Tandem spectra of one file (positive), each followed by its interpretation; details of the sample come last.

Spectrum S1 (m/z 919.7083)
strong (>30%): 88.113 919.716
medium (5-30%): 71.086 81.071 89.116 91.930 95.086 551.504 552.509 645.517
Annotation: Fragments with one fitting formula: 95.086 C7H11+, 88.113 C5H14N+, 81.071 C6H9+, 71.086 C5H11+. No confident formula. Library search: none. Observed at 16.2 min.

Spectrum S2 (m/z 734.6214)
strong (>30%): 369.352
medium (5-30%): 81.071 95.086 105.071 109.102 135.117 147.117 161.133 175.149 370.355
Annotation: Fragments with one fitting formula: 161.133 C12H17+, 147.117 C11H15+, 135.117 C10H15+, 109.102 C8H13+, 105.071 C8H9+, 95.086 C7H11+, 81.071 C6H9+. No confident formula. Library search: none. Observed at 16.4 min.

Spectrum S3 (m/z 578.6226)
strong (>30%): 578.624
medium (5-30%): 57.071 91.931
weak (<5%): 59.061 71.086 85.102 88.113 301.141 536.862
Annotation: Best ion formula, uncertain: C39H80NO+. A better scan would help confirm this. Observed at 16.2 min.

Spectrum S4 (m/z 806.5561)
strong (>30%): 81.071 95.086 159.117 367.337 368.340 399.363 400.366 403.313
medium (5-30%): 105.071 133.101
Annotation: Fragments with one fitting formula: 159.117 C12H15+, 133.101 C10H13+, 105.071 C8H9+, 95.086 C7H11+, 81.071 C6H9+. No confident formula. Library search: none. Observed at 16.6 min.

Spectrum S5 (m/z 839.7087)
strong (>30%): 839.713 [C52H96NaO6+ precursor]
medium (5-30%): 59.061 71.086 [C5H11+] 81.071 [C6H9+] 91.928 91.934 95.086 [C7H11+] 109.101 [C8H13+]
weak (<5%): 67.055 [C5H7+] 69.071 [C5H9+]
Annotation: Best ion formula, uncertain: C52H96NaO6+. Class: Glycerolipids. A better scan would help confirm this. Observed at 16.3 min.

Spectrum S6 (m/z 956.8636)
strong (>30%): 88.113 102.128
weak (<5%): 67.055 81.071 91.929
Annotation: Best ion formula, uncertain: C61H114NO6+. A better scan would help confirm this. Observed at 16.3 min.

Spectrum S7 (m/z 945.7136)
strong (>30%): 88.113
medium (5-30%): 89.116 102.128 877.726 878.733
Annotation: Fragments with one fitting formula: 102.128 C6H16N+, 88.113 C5H14N+. No confident formula. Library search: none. Observed at 16.2 min.

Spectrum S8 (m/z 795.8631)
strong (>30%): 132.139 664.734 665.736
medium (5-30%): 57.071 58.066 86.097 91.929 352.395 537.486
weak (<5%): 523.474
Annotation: Fragments with one fitting formula: 132.139 C7H18NO+, 86.097 C5H12N+, 58.066 C3H8N+, 57.071 C4H9+. No confident formula. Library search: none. Observed at 16.3 min.

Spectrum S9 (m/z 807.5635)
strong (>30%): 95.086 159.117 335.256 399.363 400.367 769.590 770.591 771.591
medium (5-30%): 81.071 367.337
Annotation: Neutral losses: HCl to 771.591. Fragments with one fitting formula: 159.117 C12H15+, 95.086 C7H11+, 81.071 C6H9+. No confident formula. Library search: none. Observed at 16.2 min.

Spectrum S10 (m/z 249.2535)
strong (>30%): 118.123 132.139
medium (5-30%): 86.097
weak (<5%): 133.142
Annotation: Fragments with one fitting formula: 132.139 C7H18NO+, 118.123 C6H16NO+. No confident formula. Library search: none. Observed at 16.5 min.

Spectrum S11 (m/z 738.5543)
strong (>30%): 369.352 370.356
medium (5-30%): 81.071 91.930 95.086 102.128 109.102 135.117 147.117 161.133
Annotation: Fragments with one fitting formula: 135.117 C10H15+, 109.102 C8H13+, 102.128 C6H16N+, 95.086 C7H11+, 81.071 C6H9+. No confident formula. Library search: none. Observed at 16.5 min.

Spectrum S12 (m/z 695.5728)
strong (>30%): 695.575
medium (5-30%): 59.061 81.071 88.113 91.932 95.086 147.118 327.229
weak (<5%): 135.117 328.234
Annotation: Best ion formula, uncertain: C47H76NaO2+. Observed at 16.7 min.

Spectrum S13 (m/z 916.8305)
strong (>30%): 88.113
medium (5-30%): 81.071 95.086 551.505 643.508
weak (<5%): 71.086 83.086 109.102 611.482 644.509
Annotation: Fragments with one fitting formula: 95.086 C7H11+, 88.113 C5H14N+, 81.071 C6H9+. No confident formula. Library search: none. Observed at 16.1 min.

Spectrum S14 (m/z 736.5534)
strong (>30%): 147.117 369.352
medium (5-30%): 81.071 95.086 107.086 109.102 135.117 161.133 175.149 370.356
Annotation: Fragments with one fitting formula: 161.133 C12H17+, 147.117 C11H15+, 135.117 C10H15+, 109.102 C8H13+, 107.086 C8H11+, 95.086 C7H11+, 81.071 C6H9+. Tentative formulas, best first: C46H74NO6+ 0.33. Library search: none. Observed at 16.5 min.

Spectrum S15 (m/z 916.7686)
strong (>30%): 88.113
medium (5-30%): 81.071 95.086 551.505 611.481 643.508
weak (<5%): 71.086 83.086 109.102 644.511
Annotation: Fragments with one fitting formula: 95.086 C7H11+, 88.113 C5H14N+, 81.071 C6H9+. No confident formula. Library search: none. Observed at 16.1 min.

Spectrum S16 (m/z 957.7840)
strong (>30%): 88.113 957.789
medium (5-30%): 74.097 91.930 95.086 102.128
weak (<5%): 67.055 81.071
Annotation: Ion formula C61H106NaO6+; adduct and structure open. This ion alone may not settle the call. Much of the strong signal is not assigned to this ion. Observed at 16.7 min.

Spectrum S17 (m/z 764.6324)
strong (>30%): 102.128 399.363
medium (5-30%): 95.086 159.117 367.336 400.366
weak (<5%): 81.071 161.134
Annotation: Fragments with one fitting formula: 159.117 C12H15+, 102.128 C6H16N+, 95.086 C7H11+. No confident formula. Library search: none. Observed at 16.2 min.

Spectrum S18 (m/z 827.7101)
strong (>30%): 827.711 [C51H96NaO6+ precursor]
medium (5-30%): 67.055 [C5H7+] 69.071 [C5H9+] 71.086 [C5H11+] 81.071 [C6H9+] 83.086 [C6H11+] 91.929 95.086 [C7H11+] 109.102 [C8H13+]
weak (<5%): 97.102 [C7H13+]
Annotation: Likely formula C51H96O6 ([M+Na]+, ion C51H96NaO6+). Class: Glycerolipids. Observed at 16.4 min.

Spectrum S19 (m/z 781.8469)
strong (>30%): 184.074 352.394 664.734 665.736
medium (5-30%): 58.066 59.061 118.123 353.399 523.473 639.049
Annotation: Fragments with one fitting formula: 118.123 C6H16NO+, 59.061 C2H7N2+, 58.066 C3H8N+. No confident formula. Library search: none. Observed at 16.4 min.

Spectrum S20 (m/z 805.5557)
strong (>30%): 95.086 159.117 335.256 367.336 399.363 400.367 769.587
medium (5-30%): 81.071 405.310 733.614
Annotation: Fragments with one fitting formula: 159.117 C12H15+, 95.086 C7H11+, 81.071 C6H9+. No confident formula. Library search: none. Observed at 16.3 min.

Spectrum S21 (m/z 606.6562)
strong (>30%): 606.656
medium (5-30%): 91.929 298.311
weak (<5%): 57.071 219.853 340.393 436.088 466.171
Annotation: Best ion formula, uncertain: C41H84NO+. A better scan would help confirm this. Observed at 16.5 min.

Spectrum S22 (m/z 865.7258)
strong (>30%): 865.727 [C54H98NaO6+ precursor]
medium (5-30%): 67.055 [C5H7+] 81.071 [C6H9+] 83.086 [C6H11+] 88.113 91.932 93.071 [C7H9+] 95.086 [C7H11+]
weak (<5%): 69.071 [C5H9+] 102.129
Annotation: Likely formula C54H98O6 ([M+Na]+, ion C54H98NaO6+). Class: Glycerolipids. Observed at 16.3 min.

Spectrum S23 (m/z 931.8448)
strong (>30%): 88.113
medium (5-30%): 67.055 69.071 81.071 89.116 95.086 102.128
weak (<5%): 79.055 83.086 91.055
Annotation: Fragments with one fitting formula: 102.128 C6H16N+, 95.086 C7H11+, 88.113 C5H14N+, 81.071 C6H9+, 69.071 C5H9+, 67.055 C5H7+. No confident formula. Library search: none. Observed at 16.3 min.

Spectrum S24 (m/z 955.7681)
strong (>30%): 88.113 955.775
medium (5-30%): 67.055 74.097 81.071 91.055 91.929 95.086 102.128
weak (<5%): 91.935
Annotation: Best ion formula, uncertain: C61H104NaO6+. Observed at 16.4 min.

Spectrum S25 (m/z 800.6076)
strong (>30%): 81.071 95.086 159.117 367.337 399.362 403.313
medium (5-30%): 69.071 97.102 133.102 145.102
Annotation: Fragments with one fitting formula: 159.117 C12H15+, 145.102 C11H13+, 133.102 C10H13+, 97.102 C7H13+, 95.086 C7H11+, 81.071 C6H9+, 69.071 C5H9+. No confident formula. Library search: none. Observed at 16.4 min.

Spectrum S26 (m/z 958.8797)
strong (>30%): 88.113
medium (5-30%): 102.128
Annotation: Best ion formula, uncertain: C61H116NO6+. A better scan would help confirm this. Observed at 16.6 min.

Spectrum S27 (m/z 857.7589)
strong (>30%): 67.055 [C5H7+] 69.071 [C5H9+] 71.086 [C5H11+] 81.071 [C6H9+] 83.086 [C6H11+] 93.070 [C7H9+] 95.086 [C7H11+] 109.102 [C8H13+] 601.520 [C39H69O4+] 857.758 [C55H101O6+ precursor]
Annotation: Likely formula C55H100O6 ([M+H]+, ion C55H101O6+). Observed at 16.4 min.

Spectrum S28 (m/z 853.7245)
strong (>30%): 853.727 [C53H98NaO6+ precursor]
medium (5-30%): 67.055 [C5H7+] 71.086 [C5H11+] 81.071 [C6H9+] 83.086 [C6H11+] 85.102 [C6H13+] 95.086 [C7H11+] 109.102 [C8H13+] 575.504 597.487 [C37H66NaO4+]
Annotation: Likely formula C53H98O6 ([M+Na]+, ion C53H98NaO6+). Class: Glycerolipids. Observed at 16.5 min.

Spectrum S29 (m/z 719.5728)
strong (>30%): 719.575 [C49H76NaO2+ precursor]
medium (5-30%): 95.086 [C7H11+] 351.230 [C22H32NaO2+] 352.234
weak (<5%): 69.071 [C5H9+] 79.954 81.071 [C6H9+] 109.102 [C8H13+] 147.118 [C11H15+] 161.133 [C12H17+]
Annotation: Tentatively the lipid CE 22:6 (C49H76O2, [M+Na]+). Observed at 16.5 min.

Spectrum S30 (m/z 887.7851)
strong (>30%): 67.055 [C5H7+] 69.071 [C5H9+] 81.071 [C6H9+] 95.086 [C7H11+] 102.128 [C6H16N+] 109.102 [C8H13+] 587.505 589.520 590.524 599.504
Annotation: Best ion formula, uncertain: C55H103N2O6+. This ion alone may not settle the call. Observed at 16.3 min.

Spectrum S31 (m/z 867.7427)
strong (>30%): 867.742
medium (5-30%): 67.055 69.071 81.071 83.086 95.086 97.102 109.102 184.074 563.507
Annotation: Fragments with one fitting formula: 109.102 C8H13+, 97.102 C7H13+, 95.086 C7H11+, 83.086 C6H11+, 81.071 C6H9+, 69.071 C5H9+, 67.055 C5H7+. No confident formula. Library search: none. Observed at 16.6 min.

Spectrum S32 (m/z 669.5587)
strong (>30%): 669.559 [C45H74NaO2+ precursor]
medium (5-30%): 301.214 [C18H30NaO2+]
weak (<5%): 81.071 [C6H9+] 91.928 91.935 95.086 [C7H11+] 109.102 [C8H13+] 135.117 [C10H15+] 147.118 [C11H15+] 161.133 [C12H17+]
Annotation: Tentatively the lipid CE 18:3 (C45H74O2, [M+Na]+). Observed at 16.6 min.

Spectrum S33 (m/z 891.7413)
strong (>30%): 891.743 [C56H100NaO6+ precursor]
medium (5-30%): 67.055 [C5H7+] 69.071 [C5H9+] 81.071 [C6H9+] 83.086 [C6H11+] 88.113 95.086 [C7H11+] 102.129 109.102 [C8H13+]
weak (<5%): 91.932
Annotation: Best ion formula, uncertain: C56H100NaO6+. Observed at 16.3 min.

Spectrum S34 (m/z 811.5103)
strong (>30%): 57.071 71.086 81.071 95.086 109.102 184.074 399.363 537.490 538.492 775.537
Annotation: Neutral losses: HCl to 775.537. Fragments with one fitting formula: 109.102 C8H13+, 95.086 C7H11+, 81.071 C6H9+, 71.086 C5H11+, 57.071 C4H9+. No confident formula. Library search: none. Observed at 16.6 min.

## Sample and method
Organism: Homo sapiens
Mass spectrometer: Q-Exactive
Preparation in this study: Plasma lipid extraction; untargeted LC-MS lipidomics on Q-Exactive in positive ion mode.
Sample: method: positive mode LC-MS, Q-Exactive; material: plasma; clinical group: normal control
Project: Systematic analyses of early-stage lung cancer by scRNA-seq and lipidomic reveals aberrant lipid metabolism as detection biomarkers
